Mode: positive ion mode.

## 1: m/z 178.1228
strong (>30%): 119.049 [C8H7O+ (*CC(=O)c1ccccc1)] 149.023 178.123 [C11H16NO+ precursor]
medium (5-30%): 58.066 [C3H8N+ dimethyliminium] 91.054 [C7H7+ (C4H9NO lost)] 105.034 [C7H5O+ benzoyl] 150.027
weak (<5%): 59.073 73.029 88.022 120.053 147.044
Interpretation: Likely trimethyl(phenacyl)azanium, C[N+](C)(C)CC(=O)c1ccccc1 (C11H16NO, [M]+). Retention 3.4 min.
Ranked candidates for C11H16NO [M]+: 0.74 trimethyl(phenacyl)azanium, C[N+](C)(C)CC(=O)c1ccccc1; 0.26 something else

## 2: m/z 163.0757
strong (>30%): 105.034 [C7H5O+ (C3H6O lost)] 107.049 [C7H7O+ (C3H4O lost)]
medium (5-30%): 84.960 100.024 106.037 135.080 [C9H11O+ (CO lost)] 139.982 163.076 [C10H11O2+ precursor]
weak (<5%): 80.945 108.053 116.966 118.035 136.084 140.030
Interpretation: Composition C10H11O2+; not identified further. A better scan would help confirm this. Retention 3.1 min.
Ranked candidates for C10H10O2 [M+H]+: 0.43 Allyl benzoate, C=CCOC(=O)c1ccccc1; 0.16 Benzoylacetone, CC(=O)CC(=O)c1ccccc1; 0.41 something else

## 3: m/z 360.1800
strong (>30%): 105.034 [C7H5O+] 163.075 [C10H11O2+ (C10H15NO3 lost)] 268.097
medium (5-30%): 162.998 164.079 269.100 286.108 [C16H16NO4+ (C4H10O lost)] 314.137 [C18H20NO4+ (C2H6O lost)]
weak (<5%): 90.977 91.926 106.037 132.045 287.111 288.782
Interpretation: Best ion formula, uncertain: C20H26NO5+. Retention 3.7 min.
Ranked candidates for C20H22O5 [M+NH4]+: 0.27 Di(propylene glycol) dibenzoate, CC(COCC(C)OC(=O)c1ccccc1)OC(=O)c1ccccc1; 0.06 3-(2-benzoyloxypropoxy)propyl benzoate, CC(COCCCOC(=O)c1ccccc1)OC(=O)c1ccccc1; 0.67 something else

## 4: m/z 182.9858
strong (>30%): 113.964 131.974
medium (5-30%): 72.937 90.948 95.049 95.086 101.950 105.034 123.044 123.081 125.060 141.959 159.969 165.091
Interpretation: Likely inorganic or metal-containing ion. Retention 3.6 min.

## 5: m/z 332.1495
strong (>30%): 149.060 [C9H9O2+ (C9H13NO3 lost)]
medium (5-30%): 98.984 105.034 [C7H5O+] 150.063
Interpretation: Tentatively Diethylene glycol dibenzoate, O=C(OCCOCCOC(=O)c1ccccc1)c1ccccc1 (C18H18O5, [M+NH4]+). Class: Benzene and substituted derivatives. Retention 3.5 min.
Ranked candidates for C18H18O5 [M+NH4]+: 0.64 Diethylene glycol dibenzoate, O=C(OCCOCCOC(=O)c1ccccc1)c1ccccc1; 0.36 something else

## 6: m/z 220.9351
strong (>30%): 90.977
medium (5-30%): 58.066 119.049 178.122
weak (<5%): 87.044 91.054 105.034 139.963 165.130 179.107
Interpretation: Likely inorganic or metal-containing ion. A better scan would help confirm this. Retention 3.5 min.

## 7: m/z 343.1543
strong (>30%): 105.034 [C7H5O+] 163.075 [C10H11O2+ (C10H12O3 lost)]
medium (5-30%): 89.060 106.037 164.079 270.075
weak (<5%): 133.086 252.066 271.079
Interpretation: Tentatively Di(propylene glycol) dibenzoate, CC(COCC(C)OC(=O)c1ccccc1)OC(=O)c1ccccc1 (C20H22O5, [M+H]+). Class: Benzene and substituted derivatives. Retention 3.4 min.
Ranked candidates for C20H22O5 [M+H]+: 0.60 Di(propylene glycol) dibenzoate, CC(COCC(C)OC(=O)c1ccccc1)OC(=O)c1ccccc1; 0.11 2-(2-benzoyloxypropoxy)propyl benzoate, CC(COC(=O)c1ccccc1)OCC(C)OC(=O)c1ccccc1; 0.10 3-(3-benzoyloxypropoxy)propyl benzoate, O=C(OCCCOCCCOC(=O)c1ccccc1)c1ccccc1; 0.09 2-(1-benzoyloxypropan-2-yloxy)propyl benzoate, CC(COC(=O)c1ccccc1)OC(C)COC(=O)c1ccccc1; 0.10 something else

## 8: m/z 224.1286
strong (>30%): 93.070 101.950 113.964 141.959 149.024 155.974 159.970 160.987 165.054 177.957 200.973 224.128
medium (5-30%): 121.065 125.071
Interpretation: Best ion formula, uncertain: C12H18NO3+. A better scan would help confirm this. Much of the strong signal is not assigned to this ion. Retention 3.5 min.

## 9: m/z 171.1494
strong (>30%): 72.045 [C3H6NO+ (C6H13N lost)] 88.953 89.071 [C3H9N2O+ (C6H10 lost)] 100.112 [C6H14N+ (C3H5NO lost)] 130.061 142.147 148.977 171.149 [C9H19N2O+ precursor]
medium (5-30%): 69.070 [C5H9+ (C4H10N2O lost)] 83.086 [C6H11+ (C3H8N2O lost)] 106.963 113.107 [C6H13N2+ (C3H6O lost)] 128.951 130.967
Interpretation: Ion C9H19N2O+, likely [M+H]+ of C9H18N2O; structure open. Retention 3.4 min.
Ranked candidates for C9H18N2O [M+H]+: 0.10 2-amino-N-cyclohexylpropanamide, CC(N)C(=O)NC1CCCCC1; 0.08 1-Cyclohexyl-3-ethylurea, CCNC(=O)NC1CCCCC1; 0.82 something else

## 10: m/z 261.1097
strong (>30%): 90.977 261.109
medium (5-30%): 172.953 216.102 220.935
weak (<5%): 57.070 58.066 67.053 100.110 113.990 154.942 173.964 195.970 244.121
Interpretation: Composition C13H18NaO4+; not identified further. This ion alone may not settle the call. Much of the strong signal is not assigned to this ion. Retention 3.6 min.

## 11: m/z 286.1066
strong (>30%): 268.097 [C16H14NO3+ (H2O lost)] 286.107 [C16H16NO4+ precursor]
medium (5-30%): 269.100
Interpretation: Likely Coumarin 343, O=C(O)c1cc2cc3c4c(c2oc1=O)CCCN4CCC3 (C16H15NO4, [M+H]+). Retention 3.6 min.
Ranked candidates for C16H15NO4 [M+H]+: 0.82 Coumarin 343, O=C(O)c1cc2cc3c4c(c2oc1=O)CCCN4CCC3; 0.18 something else

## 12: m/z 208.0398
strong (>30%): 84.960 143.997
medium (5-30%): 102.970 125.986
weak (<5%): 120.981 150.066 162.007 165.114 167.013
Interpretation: Reads as calcium adduct ion (CaC7H10N3O2+). Retention 3.3 min.

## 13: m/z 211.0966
strong (>30%): 105.034 [C7H5O+ benzoyl] 149.060 [C9H9O2+ (*CCOC(=O)c1ccccc1)]
medium (5-30%): 80.948 88.953 147.990 150.064 152.007 168.077
weak (<5%): 106.037 106.963 129.979
Interpretation: Likely 2-(2-Hydroxyethoxy)ethyl benzoate, O=C(OCCOCCO)c1ccccc1 (C11H14O4, [M+H]+). Class: Benzene and substituted derivatives. Retention 3.3 min.
Ranked candidates for C11H14O4 [M+H]+: 0.73 2-(2-Hydroxyethoxy)ethyl benzoate, O=C(OCCOCCO)c1ccccc1; 0.27 something else

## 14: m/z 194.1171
strong (>30%): 95.049 [C6H7O+ (C5H9NO lost)] 149.060 [C9H9O2+ (C2H7N lost)] 167.070
medium (5-30%): 58.066 [C3H8N+ (C8H8O2 lost)] 89.060 121.028 [C7H5O2+ (C4H11N lost)] 123.080 [C8H11O+ (C3H5NO lost)] 135.044 [C8H7O2+ (C3H9N lost)] 194.117 [C11H16NO2+ precursor]
weak (<5%): 133.086 139.039
Interpretation: Composition C11H16NO2+; not identified further. Retention 3.7 min.

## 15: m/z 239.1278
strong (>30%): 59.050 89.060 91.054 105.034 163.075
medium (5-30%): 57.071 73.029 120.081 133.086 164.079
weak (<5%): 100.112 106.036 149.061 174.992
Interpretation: Formula candidates: C13H19O4+ (74% of fragment height). Top candidate: [M+H]+ of C13H18O4. If C13H19O4+: peaks explained: 163.075 C10H11O2+, 133.086 C6H13O3+, 105.034 C7H5O+, 91.054 C7H7+, 89.060 C4H9O2+, 73.029 C3H5O2+, 59.050 C3H7O+, 57.071 C4H9+. Retention 3.5 min.

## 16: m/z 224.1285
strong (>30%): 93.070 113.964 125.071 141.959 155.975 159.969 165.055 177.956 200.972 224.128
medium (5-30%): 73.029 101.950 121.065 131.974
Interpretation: Best ion formula, uncertain: C12H18NO3+. A better scan would help confirm this. Much of the strong signal is not assigned to this ion. Retention 3.3 min.

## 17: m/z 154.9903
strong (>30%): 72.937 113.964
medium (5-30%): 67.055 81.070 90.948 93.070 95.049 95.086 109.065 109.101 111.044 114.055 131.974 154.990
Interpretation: Reads as iron adduct ion (FeC4H7N2O+). Retention 3.2 min.

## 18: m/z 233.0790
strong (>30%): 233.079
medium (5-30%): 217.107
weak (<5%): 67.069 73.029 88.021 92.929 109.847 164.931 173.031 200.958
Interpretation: Composition C11H14NaO4+; not identified further. This ion alone may not settle the call. Retention 3.7 min.

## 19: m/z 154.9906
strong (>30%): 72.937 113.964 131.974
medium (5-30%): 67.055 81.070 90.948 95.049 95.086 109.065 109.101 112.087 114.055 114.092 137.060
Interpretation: Reads as iron adduct ion (FeC4H7N2O+). Retention 3.5 min.

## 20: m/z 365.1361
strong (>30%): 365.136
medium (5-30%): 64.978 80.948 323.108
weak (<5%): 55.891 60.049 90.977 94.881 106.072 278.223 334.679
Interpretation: Best ion formula, uncertain: C20H22NaO5+. A better scan would help confirm this. Retention 3.4 min.

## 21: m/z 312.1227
strong (>30%): 266.081 [C16H12NO3+ (C2H6O lost)] 284.091 [C16H14NO4+ (C2H4 lost)]
medium (5-30%): 248.901 267.084 285.094 312.120 [C18H18NO4+ precursor]
weak (<5%): 73.029 89.060 108.045 [C6H6NO+] 156.012 156.077 174.901 210.091 220.906
Interpretation: Ion C18H18NO4+, likely [M+H]+ of C18H17NO4; structure open. A better scan would help confirm this. Retention 3.3 min.

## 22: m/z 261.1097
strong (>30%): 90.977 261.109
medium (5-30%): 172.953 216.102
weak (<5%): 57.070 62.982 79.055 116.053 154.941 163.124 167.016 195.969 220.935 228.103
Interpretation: Composition C13H18NaO4+; not identified further. This ion alone may not settle the call. Much of the strong signal is not assigned to this ion. Retention 3.4 min.

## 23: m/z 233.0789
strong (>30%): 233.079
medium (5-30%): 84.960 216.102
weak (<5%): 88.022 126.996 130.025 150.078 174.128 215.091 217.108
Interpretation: Composition C11H14NaO4+; not identified further. This ion alone may not settle the call. Retention 3.4 min.

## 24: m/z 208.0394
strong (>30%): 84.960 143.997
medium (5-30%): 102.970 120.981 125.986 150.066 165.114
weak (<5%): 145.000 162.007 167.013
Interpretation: Reads as calcium adduct ion (CaC7H10N3O2+). Retention 3.7 min.

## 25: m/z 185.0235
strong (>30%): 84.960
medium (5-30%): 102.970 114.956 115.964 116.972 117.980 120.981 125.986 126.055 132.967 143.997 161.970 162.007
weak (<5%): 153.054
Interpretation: Likely inorganic or metal-containing ion. Retention 3.3 min.

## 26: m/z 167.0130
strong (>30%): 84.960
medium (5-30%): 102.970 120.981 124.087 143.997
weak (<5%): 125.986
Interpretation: Likely inorganic or metal-containing ion. Retention 3.4 min.

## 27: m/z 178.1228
strong (>30%): 119.049 [C8H7O+ (*CC(=O)c1ccccc1)] 178.123 [C11H16NO+ precursor]
medium (5-30%): 58.066 [C3H8N+ dimethyliminium] 91.054 [C7H7+ (C4H9NO lost)] 105.033 [C7H5O+ benzoyl]
weak (<5%): 59.073 73.029 88.022 120.053 147.044 149.023
Interpretation: Likely trimethyl(phenacyl)azanium, C[N+](C)(C)CC(=O)c1ccccc1 (C11H16NO, [M]+). Retention 3.3 min.
Ranked candidates for C11H16NO [M]+: 0.76 trimethyl(phenacyl)azanium, C[N+](C)(C)CC(=O)c1ccccc1; 0.24 something else

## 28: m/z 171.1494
strong (>30%): 72.045 [C3H6NO+ (C6H13N lost)] 88.953 89.071 [C3H9N2O+ (C6H10 lost)] 100.112 [C6H14N+ (C3H5NO lost)] 130.061 142.147 148.977 171.149 [C9H19N2O+ precursor]
medium (5-30%): 83.086 [C6H11+ (C3H8N2O lost)] 89.940 106.963 113.107 [C6H13N2+ (C3H6O lost)] 128.951 130.967
Interpretation: Ion C9H19N2O+, likely [M+H]+ of C9H18N2O; structure open. Retention 3.2 min.
Ranked candidates for C9H18N2O [M+H]+: 0.32 3-Cyclohexyl-1,1-dimethylurea, CN(C)C(=O)NC1CCCCC1; 0.04 1-Cyclohexyl-3-ethylurea, CCNC(=O)NC1CCCCC1; 0.64 something else

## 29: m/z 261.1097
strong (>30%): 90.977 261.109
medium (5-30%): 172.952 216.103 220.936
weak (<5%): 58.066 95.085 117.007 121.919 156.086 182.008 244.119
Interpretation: Likely inorganic or metal-containing ion. A better scan would help confirm this. Retention 3.8 min.

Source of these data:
Organism or sample type: Homo sapiens
Acquired on: Q Exactive
Sample metadata: extract: ethanol-water (9:1); method: C18 reverse phase, positive ESI, Q Exactive
